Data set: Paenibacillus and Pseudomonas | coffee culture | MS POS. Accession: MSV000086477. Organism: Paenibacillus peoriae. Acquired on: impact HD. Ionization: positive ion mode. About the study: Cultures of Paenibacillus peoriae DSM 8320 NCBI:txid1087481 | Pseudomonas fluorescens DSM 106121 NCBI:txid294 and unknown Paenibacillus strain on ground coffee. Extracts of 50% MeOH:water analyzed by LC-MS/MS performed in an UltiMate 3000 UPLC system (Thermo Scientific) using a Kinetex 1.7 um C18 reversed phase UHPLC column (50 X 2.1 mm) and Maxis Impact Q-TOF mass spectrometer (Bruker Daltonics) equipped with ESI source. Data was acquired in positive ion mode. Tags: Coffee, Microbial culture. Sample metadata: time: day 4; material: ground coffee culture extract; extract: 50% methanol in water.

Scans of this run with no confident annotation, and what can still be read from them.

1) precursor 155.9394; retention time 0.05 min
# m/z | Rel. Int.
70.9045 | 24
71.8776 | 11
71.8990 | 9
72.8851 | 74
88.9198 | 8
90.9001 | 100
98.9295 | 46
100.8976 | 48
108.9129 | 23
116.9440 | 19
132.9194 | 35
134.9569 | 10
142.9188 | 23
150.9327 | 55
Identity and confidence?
Likely inorganic or metal-containing ion. Confidence 0.80.

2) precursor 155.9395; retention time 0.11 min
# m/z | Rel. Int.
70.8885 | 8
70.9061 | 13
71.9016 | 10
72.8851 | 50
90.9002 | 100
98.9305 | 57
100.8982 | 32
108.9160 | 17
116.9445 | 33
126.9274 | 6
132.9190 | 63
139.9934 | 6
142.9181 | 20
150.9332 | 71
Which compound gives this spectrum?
Likely inorganic or metal-containing ion. Confidence 0.80.

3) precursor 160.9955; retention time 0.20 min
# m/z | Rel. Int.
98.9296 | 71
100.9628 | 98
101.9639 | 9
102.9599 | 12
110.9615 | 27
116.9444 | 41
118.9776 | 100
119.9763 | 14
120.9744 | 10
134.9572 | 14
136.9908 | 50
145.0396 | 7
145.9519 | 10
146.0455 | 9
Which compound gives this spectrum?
Likely inorganic or metal-containing ion. Confidence 0.80.

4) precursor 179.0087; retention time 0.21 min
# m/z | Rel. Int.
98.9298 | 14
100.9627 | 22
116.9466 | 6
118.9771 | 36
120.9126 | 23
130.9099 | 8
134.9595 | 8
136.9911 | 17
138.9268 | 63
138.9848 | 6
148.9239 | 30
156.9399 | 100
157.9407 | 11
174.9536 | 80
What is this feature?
Likely inorganic or metal-containing ion. Confidence 0.80.

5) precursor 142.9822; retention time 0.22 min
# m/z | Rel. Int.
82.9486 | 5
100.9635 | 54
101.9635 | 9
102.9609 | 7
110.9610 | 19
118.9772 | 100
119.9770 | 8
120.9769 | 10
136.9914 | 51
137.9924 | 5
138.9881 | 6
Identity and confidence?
Likely inorganic or metal-containing ion. Confidence 0.80.

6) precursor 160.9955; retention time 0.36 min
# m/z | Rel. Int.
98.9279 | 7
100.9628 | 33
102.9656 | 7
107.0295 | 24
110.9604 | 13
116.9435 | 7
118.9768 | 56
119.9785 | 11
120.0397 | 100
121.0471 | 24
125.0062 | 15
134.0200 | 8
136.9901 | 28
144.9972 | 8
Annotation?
Likely inorganic or metal-containing ion. A better scan would help confirm this. Confidence 0.73.

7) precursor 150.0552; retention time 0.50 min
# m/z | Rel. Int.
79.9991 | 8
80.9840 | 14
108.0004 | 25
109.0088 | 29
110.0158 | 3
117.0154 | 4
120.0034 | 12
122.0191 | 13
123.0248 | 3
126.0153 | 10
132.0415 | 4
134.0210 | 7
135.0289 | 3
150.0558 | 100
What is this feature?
Tentative composition C8H8NO2+. This spectrum alone may not be enough to confirm it.

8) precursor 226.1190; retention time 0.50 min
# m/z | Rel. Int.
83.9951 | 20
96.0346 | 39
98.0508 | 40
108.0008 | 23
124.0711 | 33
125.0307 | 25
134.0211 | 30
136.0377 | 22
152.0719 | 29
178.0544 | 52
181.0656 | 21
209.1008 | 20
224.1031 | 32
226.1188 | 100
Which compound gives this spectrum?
Tentative composition C10H16N3O3+. Much of the strong signal is not assigned to this ion.

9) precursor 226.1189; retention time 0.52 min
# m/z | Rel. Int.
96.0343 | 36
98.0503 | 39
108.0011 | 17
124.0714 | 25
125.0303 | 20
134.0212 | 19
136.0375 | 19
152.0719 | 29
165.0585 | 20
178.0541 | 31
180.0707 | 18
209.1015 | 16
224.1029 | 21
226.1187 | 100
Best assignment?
Tentative composition C10H16N3O3+. Much of the strong signal is not assigned to this ion.

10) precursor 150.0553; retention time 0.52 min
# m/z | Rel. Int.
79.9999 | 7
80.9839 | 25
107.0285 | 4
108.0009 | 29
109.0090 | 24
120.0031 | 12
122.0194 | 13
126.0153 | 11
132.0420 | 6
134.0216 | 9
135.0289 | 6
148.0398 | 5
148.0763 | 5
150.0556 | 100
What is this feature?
Tentative composition C8H8NO2+. This spectrum alone may not be enough to confirm it. Much of the strong signal is not assigned to this ion.

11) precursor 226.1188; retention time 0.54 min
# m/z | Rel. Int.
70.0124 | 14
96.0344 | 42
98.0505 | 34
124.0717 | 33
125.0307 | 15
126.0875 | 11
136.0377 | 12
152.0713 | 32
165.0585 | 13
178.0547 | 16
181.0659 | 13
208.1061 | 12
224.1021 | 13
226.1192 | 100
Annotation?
Tentative composition C10H16N3O3+.

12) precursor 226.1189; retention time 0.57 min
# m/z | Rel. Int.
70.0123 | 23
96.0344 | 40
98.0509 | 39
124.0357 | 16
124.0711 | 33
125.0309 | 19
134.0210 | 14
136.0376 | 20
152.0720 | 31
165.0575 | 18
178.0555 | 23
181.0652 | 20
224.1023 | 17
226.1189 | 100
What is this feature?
Tentative composition C10H16N3O3+. Much of the strong signal is not assigned to this ion.

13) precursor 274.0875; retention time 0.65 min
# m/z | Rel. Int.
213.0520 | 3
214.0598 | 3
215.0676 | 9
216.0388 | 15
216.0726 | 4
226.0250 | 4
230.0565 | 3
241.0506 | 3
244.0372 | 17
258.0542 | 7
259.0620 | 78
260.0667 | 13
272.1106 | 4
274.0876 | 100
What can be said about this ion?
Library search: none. Ranked ion formulas (unconfirmed): C18H12NO2+ (26% of fragment height).

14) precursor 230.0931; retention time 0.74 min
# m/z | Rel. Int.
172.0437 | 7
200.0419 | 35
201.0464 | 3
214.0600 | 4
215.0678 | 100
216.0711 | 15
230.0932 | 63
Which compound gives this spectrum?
Tentative composition C12H12N3O2+. Confidence 0.66.
Peak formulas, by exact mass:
- 230.0932 = C12H12N3O2+ precursor
- 215.0678 = C11H9N3O2+•

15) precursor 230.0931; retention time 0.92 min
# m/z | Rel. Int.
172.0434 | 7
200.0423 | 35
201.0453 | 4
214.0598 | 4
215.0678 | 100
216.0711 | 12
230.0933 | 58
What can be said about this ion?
Tentative composition C12H12N3O2+. Confidence 0.66.
Peak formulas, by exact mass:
- 230.0933 = C12H12N3O2+ precursor
- 215.0678 = C11H9N3O2+•

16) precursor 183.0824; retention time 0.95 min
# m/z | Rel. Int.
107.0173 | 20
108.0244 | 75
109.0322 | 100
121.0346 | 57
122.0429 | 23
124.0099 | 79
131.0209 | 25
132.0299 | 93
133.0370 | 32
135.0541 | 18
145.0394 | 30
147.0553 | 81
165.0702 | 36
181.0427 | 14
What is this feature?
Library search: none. No formula scored well. Precursor loses H2O to 165.0702.

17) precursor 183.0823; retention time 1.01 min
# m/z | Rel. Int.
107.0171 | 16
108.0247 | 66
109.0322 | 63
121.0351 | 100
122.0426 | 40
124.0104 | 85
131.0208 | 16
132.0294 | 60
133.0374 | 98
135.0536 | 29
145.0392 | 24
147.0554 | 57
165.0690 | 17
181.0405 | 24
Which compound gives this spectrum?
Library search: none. No formula scored well.

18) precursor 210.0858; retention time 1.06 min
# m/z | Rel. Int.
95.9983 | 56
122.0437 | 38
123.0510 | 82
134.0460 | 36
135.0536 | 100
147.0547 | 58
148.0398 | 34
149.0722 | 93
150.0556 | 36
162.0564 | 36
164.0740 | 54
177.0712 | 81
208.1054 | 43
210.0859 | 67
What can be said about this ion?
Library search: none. No formula scored well. Precursor loses C2H5NO2 to 135.0536.

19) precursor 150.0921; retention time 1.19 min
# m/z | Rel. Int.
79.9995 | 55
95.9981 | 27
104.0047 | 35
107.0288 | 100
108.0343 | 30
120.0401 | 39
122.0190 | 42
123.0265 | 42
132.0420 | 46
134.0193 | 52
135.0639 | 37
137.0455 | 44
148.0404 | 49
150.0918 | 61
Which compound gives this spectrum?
Tentative composition C9H12NO+. A better scan would help confirm this. Much of the strong signal is not assigned to this ion.

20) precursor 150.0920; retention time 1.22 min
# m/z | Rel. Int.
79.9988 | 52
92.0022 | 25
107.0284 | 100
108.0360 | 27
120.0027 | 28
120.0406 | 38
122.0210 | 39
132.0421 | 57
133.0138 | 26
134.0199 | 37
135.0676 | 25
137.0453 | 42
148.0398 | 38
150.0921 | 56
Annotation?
Tentative composition C9H12NO+. A better scan would help confirm this. Much of the strong signal is not assigned to this ion.

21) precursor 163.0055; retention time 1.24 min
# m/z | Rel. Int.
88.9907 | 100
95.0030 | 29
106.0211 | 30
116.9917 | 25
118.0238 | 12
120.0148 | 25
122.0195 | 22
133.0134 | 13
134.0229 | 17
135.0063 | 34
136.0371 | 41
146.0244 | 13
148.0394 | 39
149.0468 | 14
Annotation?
Likely metal adduct ion. Confidence 0.54.

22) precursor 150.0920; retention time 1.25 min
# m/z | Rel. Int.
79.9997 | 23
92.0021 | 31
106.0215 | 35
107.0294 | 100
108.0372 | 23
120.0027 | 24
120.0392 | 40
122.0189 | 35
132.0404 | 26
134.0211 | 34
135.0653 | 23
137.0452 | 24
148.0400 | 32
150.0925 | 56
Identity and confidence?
Tentative composition C9H12NO+. A better scan would help confirm this. Much of the strong signal is not assigned to this ion.

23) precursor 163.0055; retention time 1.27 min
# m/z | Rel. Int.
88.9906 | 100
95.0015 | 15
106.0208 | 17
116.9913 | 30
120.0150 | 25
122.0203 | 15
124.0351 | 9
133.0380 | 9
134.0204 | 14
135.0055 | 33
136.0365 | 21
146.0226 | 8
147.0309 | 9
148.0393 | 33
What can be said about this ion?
Likely metal adduct ion. Confidence 0.54.

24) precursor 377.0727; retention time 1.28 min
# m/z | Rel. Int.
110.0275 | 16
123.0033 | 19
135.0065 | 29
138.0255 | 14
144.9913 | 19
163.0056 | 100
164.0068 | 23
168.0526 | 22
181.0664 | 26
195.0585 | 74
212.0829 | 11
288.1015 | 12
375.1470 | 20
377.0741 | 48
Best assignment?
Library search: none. No formula scored well.

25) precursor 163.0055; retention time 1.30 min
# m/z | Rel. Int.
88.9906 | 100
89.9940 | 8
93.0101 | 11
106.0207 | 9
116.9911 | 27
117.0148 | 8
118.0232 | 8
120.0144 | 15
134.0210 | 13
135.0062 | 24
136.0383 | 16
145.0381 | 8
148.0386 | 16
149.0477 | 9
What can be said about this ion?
Likely metal adduct ion. Confidence 0.54.

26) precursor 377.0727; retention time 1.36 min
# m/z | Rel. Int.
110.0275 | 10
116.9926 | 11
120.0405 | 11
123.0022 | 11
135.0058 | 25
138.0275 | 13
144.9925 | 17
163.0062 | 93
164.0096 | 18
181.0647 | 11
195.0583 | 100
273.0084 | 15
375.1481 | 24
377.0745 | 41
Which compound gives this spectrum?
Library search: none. No formula scored well.

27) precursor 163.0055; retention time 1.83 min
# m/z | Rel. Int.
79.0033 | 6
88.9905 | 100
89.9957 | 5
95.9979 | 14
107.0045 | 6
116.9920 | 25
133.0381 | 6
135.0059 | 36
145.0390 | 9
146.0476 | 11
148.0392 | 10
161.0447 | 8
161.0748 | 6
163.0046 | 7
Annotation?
Likely metal adduct ion. Confidence 0.52.

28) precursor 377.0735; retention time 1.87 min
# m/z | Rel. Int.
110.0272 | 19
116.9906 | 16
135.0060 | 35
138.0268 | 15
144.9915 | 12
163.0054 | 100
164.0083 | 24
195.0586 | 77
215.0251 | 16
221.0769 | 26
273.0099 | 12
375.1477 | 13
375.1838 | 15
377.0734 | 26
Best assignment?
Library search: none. No formula scored well.

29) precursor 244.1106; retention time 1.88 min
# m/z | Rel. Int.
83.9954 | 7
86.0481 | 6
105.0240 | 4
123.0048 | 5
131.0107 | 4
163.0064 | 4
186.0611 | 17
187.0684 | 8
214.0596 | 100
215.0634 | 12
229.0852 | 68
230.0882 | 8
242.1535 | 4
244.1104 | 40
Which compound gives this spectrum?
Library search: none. Ranked ion formulas (unconfirmed): C13H14N3O2+ (55% of fragment height).
